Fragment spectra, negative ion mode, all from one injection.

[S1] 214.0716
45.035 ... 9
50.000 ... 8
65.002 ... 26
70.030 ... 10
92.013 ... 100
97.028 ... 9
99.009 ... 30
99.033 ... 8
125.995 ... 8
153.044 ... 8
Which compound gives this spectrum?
Tentative composition C9H12NO5-. Confidence 0.53. Observed at 71 s. Collision energy 30.
Fragment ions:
- 99.009 C4H3O3-
- 97.028 C5H5O2-
- 70.030 C3H4NO-
- 65.002 C4HO-
- 45.035 C2H5O-

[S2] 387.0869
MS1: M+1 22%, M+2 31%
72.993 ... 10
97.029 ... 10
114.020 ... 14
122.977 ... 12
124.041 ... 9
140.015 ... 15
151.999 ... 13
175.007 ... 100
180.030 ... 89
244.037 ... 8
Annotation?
Tentative composition C12H23N2O8S2-. Another ion of the same compound would help confirm this. Confidence 0.70. Observed at 72 s. Collision energy 30.
Fragment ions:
- 180.030 C8H6NO4-
- 175.007 C6H7O4S-
- 124.041 C6H6NO2-
- 122.977 C2H3O4S-
- 114.020 C4H4NO3-
- 97.029 C5H5O2-
- 72.993 C2HO3-

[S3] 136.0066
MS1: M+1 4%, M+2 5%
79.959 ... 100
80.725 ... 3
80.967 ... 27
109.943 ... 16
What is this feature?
C3H6NO3S-; most likely C3H7NO3S as [M-H]-. No structure assigned. Confidence 0.98. Observed at 77 s. Collision energy 30.
Chance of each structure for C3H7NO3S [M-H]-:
- 3-iminopropane-1-sulfonic acid, N=CCCS(=O)(=O)O: 21%
- 1-aminocyclopropane-1-sulfonic acid, NC1(S(=O)(=O)O)CC1: 14%
- 1-aminoprop-2-ene-1-sulfonic acid, C=CC(N)S(=O)(=O)O: 5%
- not listed: 60%

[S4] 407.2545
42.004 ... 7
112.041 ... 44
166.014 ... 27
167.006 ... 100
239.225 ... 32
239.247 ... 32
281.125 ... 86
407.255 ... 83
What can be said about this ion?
Ion formula C20H40O6P-; adduct and structure open. This scan alone may not settle the call. Much of the strong signal is not assigned to this ion. The spectrum may be mixed. Observed at 81 s. Collision energy 30.

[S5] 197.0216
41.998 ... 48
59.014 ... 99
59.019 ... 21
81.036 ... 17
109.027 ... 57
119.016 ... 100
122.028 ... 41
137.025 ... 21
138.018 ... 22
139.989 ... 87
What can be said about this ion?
Tentative composition C6H10ClO5-. Another ion of the same compound would help confirm this. The spectrum may be mixed. Observed at 111 s. Collision energy 30.

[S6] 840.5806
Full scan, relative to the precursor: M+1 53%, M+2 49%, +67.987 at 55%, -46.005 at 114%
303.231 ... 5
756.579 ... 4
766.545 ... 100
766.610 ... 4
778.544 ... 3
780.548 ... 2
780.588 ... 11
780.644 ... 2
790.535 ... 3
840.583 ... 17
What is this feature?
Tentative composition C46H83NO10P-. This scan alone may not settle the call. Observed at 114 s. Collision energy 30.

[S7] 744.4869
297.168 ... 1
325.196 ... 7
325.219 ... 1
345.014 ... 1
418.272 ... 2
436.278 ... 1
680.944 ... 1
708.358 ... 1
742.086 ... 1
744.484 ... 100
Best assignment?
C39H71NO10P-; most likely C39H72NO10P as [M-H]-. No structure assigned. Class: Glycerophospholipids. This scan alone may not settle the call. Confidence 0.84. Observed at 124 s. Collision energy 30.
Fragment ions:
- 744.484 C39H71NO10P- (precursor)
- 436.278 C21H43NO6P-
- 418.272 C21H41NO5P-
Chance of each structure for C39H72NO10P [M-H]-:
- CCCCCCCCCCCCCCC=COCC(COP(=O)(O)OCCN)OC(=O)CC=CCC1C(O)CC(O)C1C=CC(O)CCCCC: 33%
- CCCCCCCCCCCCCCC=COC(COC(=O)CC=CCC1C(O)CC(O)C1C=CC(O)CCCCC)COP(=O)(O)OCCN: 30%
- not listed: 37%

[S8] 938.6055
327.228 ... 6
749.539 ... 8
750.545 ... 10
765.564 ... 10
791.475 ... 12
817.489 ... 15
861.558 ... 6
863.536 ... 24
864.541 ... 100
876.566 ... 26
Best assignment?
Tentative composition C47H88NO17-. Another ion of the same compound would help confirm this. Observed at 128 s. Collision energy 30.

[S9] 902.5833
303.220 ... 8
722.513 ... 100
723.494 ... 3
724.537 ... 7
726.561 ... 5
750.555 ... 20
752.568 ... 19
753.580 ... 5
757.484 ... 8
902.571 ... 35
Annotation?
Tentative composition C47H85NO13P-. This scan alone may not settle the call. Confidence 0.78. Observed at 135 s. Collision energy 30.
Fragment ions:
- 902.571 C47H85NO13P- (precursor)
- 750.555 C43H76NO9-
- 722.513 C41H73NO7P-
- 303.220 C16H31O5-

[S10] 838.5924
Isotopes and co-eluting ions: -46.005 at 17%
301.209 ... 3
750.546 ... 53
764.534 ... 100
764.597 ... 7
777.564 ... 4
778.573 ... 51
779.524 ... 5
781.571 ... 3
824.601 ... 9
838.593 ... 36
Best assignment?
Tentative composition C47H85NO9P-. Another ion of the same compound would help confirm this. Confidence 0.85. Observed at 135 s. Collision energy 30.
Fragment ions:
- 838.593 C47H85NO9P- (precursor)
- 779.524 C44H76O9P- loss of C3H9N
- 778.573 C45H81NO7P- loss of C2H4O2
- 764.597 C45H83NO6P- loss of C2H2O3

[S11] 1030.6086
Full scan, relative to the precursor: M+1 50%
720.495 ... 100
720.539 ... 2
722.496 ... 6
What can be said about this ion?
Tentative composition C56H88NO16-. Confidence 0.53. Observed at 138 s. Collision energy 30.
Fragment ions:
- 722.496 C44H68NO7-
- 720.495 C37H70NO12-
Chance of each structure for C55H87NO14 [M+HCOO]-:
- Umirolimus, CCOCCOC1CCC(CC(C)C2CC(=O)C(C)C=C(C)C(O)C(OC)C(=O)C(C)CC(C)C=CC=CC=C(C)C(OC)CC3CCC(C)C(O)(O3)C(=O)C(=O)N3CCCCC3C(=O)O2)CC1OC: 43%
- not listed: 57%

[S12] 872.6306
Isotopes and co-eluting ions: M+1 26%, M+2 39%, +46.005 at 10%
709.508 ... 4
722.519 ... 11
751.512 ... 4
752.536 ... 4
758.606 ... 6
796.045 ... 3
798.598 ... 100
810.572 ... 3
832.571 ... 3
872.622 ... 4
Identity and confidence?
Tentative composition C48H91NO10P-. Confidence 0.73. Observed at 140 s. Collision energy 30.
Fragment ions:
- 798.598 C45H85NO8P- loss of C3H6O2
- 758.606 C43H85NO7P-
- 709.508 C37H74O10P-

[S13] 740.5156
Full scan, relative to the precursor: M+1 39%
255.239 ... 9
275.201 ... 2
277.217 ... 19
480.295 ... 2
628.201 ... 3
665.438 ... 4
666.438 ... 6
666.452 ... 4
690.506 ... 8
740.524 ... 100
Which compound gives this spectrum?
A weak lead: PE 36:4, C41H74NO8P, [M-H]-. What was isolated is the M+2 isotope of that ion. Confidence 0.66. Observed at 140 s. Collision energy 30.

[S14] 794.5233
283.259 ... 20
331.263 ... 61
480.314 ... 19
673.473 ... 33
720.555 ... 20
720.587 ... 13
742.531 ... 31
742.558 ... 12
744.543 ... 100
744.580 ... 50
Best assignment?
Tentative composition C44H77NO9P-. Another ion of the same compound would help confirm this. Observed at 141 s. Collision energy 30.

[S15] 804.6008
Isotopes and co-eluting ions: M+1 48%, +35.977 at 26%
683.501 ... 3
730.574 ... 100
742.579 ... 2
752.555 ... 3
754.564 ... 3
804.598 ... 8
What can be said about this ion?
A weak lead: PC O-34:1, C42H84NO7P, [M+CH3COO]-. Confidence 0.54. Observed at 141 s. Collision energy 30.
Fragment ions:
- 730.574 C41H81NO7P- loss of C3H6O2

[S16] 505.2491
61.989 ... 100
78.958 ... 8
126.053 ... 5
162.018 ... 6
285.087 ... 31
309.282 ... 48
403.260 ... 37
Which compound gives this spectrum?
Tentative composition C22H43NaO9P-. Another ion of the same compound would help confirm this. Confidence 0.90. The spectrum may be mixed. Observed at 144 s. Collision energy 30.
Fragment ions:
- 309.282 C20H37O2-
- 285.087 C11H19NaO5P-
- 78.958 O3P-

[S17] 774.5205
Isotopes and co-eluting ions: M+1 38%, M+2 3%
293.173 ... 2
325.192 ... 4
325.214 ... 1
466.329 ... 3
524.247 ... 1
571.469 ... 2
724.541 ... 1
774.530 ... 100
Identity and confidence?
C41H75NO10P-; most likely C41H76NO10P as [M-H]-. No structure assigned. What was isolated is the M+2 isotope of that ion. Confidence 0.70. Observed at 147 s. Collision energy 30.

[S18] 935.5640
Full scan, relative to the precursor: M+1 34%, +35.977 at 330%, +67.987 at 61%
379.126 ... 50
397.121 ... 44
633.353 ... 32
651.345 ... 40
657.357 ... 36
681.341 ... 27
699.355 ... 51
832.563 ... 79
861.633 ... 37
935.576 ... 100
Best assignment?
Likely the lipid PI 42:7 (C51H85O13P, [M-H]-). This scan alone may not settle the call. Confidence 0.77. Observed at 148 s. Collision energy 30.
Fragment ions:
- 935.576 C51H84O13P- (precursor)
- 699.355 C35H56O12P-

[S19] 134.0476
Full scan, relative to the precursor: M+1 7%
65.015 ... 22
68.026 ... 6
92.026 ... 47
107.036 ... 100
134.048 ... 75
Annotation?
[M-H]- of C5H5N5, probably Adenine, Nc1nc[nH]c2ncnc1-2. This scan alone may not settle the call. Confidence 0.86. Observed at 156 s. Collision energy 30.
Fragment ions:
- 134.048 C5H4N5- (precursor)
- 107.036 C4H3N4- loss of HCN
- 92.026 C4H2N3- loss of CH2N2
- 65.015 C3HN2- loss of C2H3N3
Chance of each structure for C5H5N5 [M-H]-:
- Adenine, Nc1nc[nH]c2ncnc1-2: 86%
- not listed: 14%

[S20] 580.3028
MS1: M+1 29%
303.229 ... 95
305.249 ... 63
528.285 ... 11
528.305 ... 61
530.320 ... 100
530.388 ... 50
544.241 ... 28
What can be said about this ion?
Tentative composition C28H50ClNO7P-. What was isolated is the M+2 isotope of that ion. Observed at 173 s. Collision energy 30.

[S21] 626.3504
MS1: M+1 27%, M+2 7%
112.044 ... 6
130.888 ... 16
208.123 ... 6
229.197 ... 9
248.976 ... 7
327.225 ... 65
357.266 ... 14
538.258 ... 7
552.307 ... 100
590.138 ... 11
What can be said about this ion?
Likely the lipid LPC 22:6 (C30H50NO7P, [M+CH3COO]-). This scan alone may not settle the call. Confidence 0.71. Observed at 173 s. Collision energy 30.
Fragment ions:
- 552.307 C29H47NO7P- loss of C3H6O2
- 538.258 C27H41NO8P- loss of C5H12O
- 357.266 C20H37O5-
- 229.197 C17H25-

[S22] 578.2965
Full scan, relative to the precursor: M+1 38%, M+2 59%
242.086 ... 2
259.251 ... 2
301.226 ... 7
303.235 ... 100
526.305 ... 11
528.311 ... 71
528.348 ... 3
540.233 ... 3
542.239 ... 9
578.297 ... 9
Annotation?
C28H50ClNO7P-; most likely C28H50NO7P as [M+Cl]-. No structure assigned. Class: Glycerophospholipids. Confidence 0.77. Observed at 174 s. Collision energy 30.
Fragment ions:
- 578.297 C28H50ClNO7P- (precursor)
- 303.235 C20H31O2-

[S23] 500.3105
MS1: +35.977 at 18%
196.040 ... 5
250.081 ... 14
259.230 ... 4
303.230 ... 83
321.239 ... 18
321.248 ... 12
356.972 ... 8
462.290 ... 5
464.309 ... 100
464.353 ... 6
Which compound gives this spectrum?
Tentative composition C24H48NNaO6P-. Another ion of the same compound would help confirm this. Observed at 177 s. Collision energy 30.

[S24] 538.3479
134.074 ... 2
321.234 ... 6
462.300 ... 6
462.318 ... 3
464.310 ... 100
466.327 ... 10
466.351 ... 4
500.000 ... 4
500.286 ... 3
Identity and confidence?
Tentative composition C26H53NO8P-. Class: Glycerophospholipids. Another ion of the same compound would help confirm this. Confidence 0.86. The spectrum may be mixed. Observed at 178 s. Collision energy 30.
Fragment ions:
- 466.327 C23H49NO6P- loss of C3H4O2
- 464.310 C23H47NO6P- loss of C3H6O2
- 462.300 C23H45NO6P- loss of C3H8O2

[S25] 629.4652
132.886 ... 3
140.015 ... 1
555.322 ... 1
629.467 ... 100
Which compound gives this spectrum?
Tentative composition C34H66N2O6P-. Observed at 180 s. Collision energy 30.

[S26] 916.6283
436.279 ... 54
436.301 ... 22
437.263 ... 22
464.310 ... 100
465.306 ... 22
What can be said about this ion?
A weak lead: PS 41:2, C47H88NO10P, [M+CH3COO]-. Confidence 0.56. Observed at 180 s. Collision energy 30.

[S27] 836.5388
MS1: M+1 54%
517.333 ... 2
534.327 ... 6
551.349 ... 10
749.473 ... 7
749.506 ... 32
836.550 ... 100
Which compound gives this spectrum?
Tentative composition C46H79NO10P-. Observed at 182 s. Collision energy 30.

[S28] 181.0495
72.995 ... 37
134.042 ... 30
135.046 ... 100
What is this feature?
Ion formula C9H9O4-; adduct and structure open. Confidence 0.98. Observed at 183 s. Collision energy 30.
Fragment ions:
- 135.046 C8H7O2- loss of CH2O2

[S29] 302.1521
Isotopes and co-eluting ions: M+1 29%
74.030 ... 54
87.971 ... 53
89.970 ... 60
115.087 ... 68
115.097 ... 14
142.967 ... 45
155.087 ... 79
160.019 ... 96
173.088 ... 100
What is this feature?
Tentative composition C16H20N3O3-. Much of the strong signal is not assigned to this ion. Observed at 184 s. Collision energy 30.

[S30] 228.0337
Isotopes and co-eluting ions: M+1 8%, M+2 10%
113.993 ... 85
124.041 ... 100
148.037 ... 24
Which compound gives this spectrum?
Tentative composition C9H10NO4S-. Another ion of the same compound would help confirm this. Observed at 185 s. Collision energy 30.

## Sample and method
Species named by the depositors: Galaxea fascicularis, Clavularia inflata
Mass spectrometer: ABI Sciex 6600 TripleTOF
Study design: Two symbiotic corals, the stony coral Galaxea fascicularis and the soft coral Clavularia inflata, were exposed to acute heat stress (33 °C for 72 h) or kept at 27 °C. Whole holobiont metabolomes were compared to identify lineage-specific thermal responses.
Preparation in this study: Frozen holobiont ground, extracted with methanol/acetonitrile/water (2:2:1), dried, reconstituted in acetonitrile/water; HILIC (BEH Amide) LC-MS/MS on TripleTOF 6600, IDA, positive and negative modes.
Material: whole coral holobiont
Time: 72 h
Treatment: heat stress (33 °C)
Method: HILIC, negative mode
Study: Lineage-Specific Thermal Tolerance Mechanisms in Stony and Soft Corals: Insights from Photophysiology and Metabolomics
